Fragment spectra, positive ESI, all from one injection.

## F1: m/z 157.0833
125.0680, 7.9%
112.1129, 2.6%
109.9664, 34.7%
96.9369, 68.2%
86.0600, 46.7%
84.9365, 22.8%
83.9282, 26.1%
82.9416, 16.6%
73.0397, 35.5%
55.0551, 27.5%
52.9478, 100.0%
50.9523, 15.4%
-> Reads as inorganic or metal-containing ion. A better scan would help confirm this.

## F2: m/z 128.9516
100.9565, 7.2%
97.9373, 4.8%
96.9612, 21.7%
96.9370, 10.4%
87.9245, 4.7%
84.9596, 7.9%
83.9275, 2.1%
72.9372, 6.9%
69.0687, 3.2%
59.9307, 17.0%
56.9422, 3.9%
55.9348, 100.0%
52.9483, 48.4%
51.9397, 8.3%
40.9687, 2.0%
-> Reads as inorganic or metal-containing ion.

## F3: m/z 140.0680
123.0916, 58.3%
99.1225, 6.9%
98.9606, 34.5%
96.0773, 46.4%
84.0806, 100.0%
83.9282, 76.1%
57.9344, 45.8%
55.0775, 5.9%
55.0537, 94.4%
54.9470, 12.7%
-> Losses from the precursor: CO2 to 96.0773. Fragments with one fitting formula: 84.0806 C5H10N+, 55.0537 C4H7+. Possible markers: 84.0806 (lysine or pipecolate immonium).

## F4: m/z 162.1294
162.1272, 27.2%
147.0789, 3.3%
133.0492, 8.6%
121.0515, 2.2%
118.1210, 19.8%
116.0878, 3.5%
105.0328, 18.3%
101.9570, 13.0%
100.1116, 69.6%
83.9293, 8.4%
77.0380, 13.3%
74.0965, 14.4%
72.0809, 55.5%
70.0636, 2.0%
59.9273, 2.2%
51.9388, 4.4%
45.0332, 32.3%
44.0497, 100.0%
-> Fragments with one fitting formula: 100.1116 C6H14N+, 74.0965 C4H12N+, 72.0809 C4H10N+, 44.0497 C2H6N+.

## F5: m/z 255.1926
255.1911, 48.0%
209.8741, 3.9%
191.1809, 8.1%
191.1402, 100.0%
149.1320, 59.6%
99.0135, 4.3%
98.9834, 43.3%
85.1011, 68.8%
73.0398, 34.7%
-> Formula candidates: C13H28NaO3+ (score 0.09, explains 72%). Fragments with one fitting formula: 85.1011 C6H13+.

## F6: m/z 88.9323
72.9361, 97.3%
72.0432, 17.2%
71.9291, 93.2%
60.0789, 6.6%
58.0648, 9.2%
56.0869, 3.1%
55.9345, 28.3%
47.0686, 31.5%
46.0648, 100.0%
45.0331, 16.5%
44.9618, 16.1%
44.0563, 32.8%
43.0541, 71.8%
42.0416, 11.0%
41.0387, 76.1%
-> Likely iron adduct ion: FeHO2+.

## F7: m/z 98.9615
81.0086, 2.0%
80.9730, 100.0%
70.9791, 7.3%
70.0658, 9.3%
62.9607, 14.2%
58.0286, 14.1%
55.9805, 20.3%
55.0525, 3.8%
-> Reads as inorganic or metal-containing ion.

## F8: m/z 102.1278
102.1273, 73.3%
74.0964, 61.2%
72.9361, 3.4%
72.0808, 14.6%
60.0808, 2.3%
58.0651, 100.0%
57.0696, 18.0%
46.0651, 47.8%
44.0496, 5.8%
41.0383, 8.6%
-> Likely Triethylamine, CCN(CC)CC (C6H15N, [M+H]+). Class: Organonitrogen compounds.
Possible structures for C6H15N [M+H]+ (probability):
- Triethylamine, CCN(CC)CC, p=0.80
- other, p=0.20
Fragment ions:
- m/z 41.0383 C3H5+ (C3H11N lost)
- m/z 44.0496 C2H6N+ (C4H10 lost)
- m/z 46.0651 C2H8N+ (C4H8 lost)
- m/z 57.0696 C4H9+ (C2H7N lost)
- m/z 58.0651 C3H8N+ (C3H8 lost)
- m/z 72.0808 C4H10N+ (C2H6 lost)
- m/z 74.0964 C4H12N+ (C2H4 lost)
- m/z 102.1273 precursor

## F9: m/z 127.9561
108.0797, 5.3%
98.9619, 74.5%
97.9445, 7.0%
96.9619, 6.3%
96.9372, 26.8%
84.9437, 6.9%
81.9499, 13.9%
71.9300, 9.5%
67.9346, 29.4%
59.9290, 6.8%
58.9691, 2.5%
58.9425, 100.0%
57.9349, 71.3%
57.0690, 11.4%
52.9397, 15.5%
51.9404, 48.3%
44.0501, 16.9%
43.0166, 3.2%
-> Reads as inorganic or metal-containing ion.

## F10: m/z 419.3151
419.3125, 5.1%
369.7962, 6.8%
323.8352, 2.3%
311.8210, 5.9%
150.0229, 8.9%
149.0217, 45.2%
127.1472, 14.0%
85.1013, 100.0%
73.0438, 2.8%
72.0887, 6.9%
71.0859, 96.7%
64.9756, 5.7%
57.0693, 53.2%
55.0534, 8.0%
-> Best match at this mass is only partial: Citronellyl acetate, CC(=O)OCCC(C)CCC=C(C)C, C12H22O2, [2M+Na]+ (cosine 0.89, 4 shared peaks). Formula candidates: C26H43O4+ (score 0.83, explains 54%). If right, neutral C26H42O4, [M+H]+. If C26H43O4+: main product ions: 127.1472 C9H19+, 85.1013 C6H13+, 71.0859 C5H11+, 57.0693 C4H9+, 55.0534 C4H7+.

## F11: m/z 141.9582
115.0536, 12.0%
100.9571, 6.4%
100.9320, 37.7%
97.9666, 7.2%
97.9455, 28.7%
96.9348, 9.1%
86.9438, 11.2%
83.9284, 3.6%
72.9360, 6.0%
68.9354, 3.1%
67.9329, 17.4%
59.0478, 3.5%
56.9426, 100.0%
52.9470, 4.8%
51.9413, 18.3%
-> Reads as inorganic or metal-containing ion.

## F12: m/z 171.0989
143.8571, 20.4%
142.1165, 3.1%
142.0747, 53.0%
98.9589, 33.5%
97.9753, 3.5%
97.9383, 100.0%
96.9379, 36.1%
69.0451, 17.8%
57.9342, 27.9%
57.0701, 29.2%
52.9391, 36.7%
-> Fragments with one fitting formula: 57.0701 C4H9+.

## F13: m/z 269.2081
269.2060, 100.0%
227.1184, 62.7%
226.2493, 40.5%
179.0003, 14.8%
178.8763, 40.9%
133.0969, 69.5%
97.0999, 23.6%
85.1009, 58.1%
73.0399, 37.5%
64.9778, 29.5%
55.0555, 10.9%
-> Fragments with one fitting formula: 97.0999 C7H13+, 85.1009 C6H13+.

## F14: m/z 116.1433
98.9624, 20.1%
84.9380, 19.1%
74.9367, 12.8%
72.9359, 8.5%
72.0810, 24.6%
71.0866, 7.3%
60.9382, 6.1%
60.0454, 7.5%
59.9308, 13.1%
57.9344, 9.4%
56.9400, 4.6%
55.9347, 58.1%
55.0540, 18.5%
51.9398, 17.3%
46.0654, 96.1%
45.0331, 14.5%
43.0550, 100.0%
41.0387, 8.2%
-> C7H18N+; most likely C7H17N as [M+H]+. No structure assigned. Class: Organonitrogen compounds.
Possible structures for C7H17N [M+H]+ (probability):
- N,N-dimethylpentan-1-amine, CCCCCN(C)C, p=0.10
- other, p=0.90
Fragment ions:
- m/z 41.0387 C3H5+ (C4H13N lost)
- m/z 43.0550 C3H7+ (C4H11N lost)
- m/z 46.0654 C2H8N+ (C5H10 lost)
- m/z 55.0540 C4H7+ (C3H11N lost)
- m/z 72.0810 C4H10N+ (C3H8 lost)

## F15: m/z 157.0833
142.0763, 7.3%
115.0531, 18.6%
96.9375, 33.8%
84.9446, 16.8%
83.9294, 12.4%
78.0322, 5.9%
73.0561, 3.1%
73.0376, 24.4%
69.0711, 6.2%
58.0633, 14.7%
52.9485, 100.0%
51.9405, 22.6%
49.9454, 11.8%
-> Reads as inorganic or metal-containing ion.

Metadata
Organism: Homo sapiens
MS platform: 6545 Q-TOF LC/MS
Study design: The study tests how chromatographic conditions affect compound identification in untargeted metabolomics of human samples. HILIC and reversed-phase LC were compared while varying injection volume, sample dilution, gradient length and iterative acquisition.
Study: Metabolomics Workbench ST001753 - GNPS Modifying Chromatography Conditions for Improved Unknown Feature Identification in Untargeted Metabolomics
